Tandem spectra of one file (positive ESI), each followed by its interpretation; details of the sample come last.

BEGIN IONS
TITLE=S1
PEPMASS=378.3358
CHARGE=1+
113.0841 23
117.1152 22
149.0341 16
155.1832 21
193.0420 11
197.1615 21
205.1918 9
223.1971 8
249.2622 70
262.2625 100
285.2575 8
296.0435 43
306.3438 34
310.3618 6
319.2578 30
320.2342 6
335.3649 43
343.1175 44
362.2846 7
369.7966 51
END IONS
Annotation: Ion formula probably C22H45NNaO2+. This ion alone may not settle the call. Elutes at 10.4 min.

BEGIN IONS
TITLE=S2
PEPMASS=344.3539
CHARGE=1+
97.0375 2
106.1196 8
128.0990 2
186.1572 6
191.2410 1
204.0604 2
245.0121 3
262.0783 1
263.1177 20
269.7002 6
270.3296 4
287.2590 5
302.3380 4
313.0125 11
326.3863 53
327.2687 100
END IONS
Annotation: Composition C21H46NO2+; not identified further. A better scan would help confirm this. Much of the strong signal is not assigned to this ion. Elutes at 10.4 min.

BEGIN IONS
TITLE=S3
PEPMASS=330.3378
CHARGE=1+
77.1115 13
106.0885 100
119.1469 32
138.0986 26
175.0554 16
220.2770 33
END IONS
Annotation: Ion C20H44NO2+, likely [M+NH4]+ of C20H40O2; structure open. Elutes at 10.5 min.

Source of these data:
Organism or sample type: Homo sapiens
MS platform: LTQ Orbitrap Velos
Preparation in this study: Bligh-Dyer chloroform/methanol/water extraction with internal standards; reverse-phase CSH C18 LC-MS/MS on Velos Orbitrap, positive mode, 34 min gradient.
Strain: HEK293T
Material: cells
Time: 48 h
Title: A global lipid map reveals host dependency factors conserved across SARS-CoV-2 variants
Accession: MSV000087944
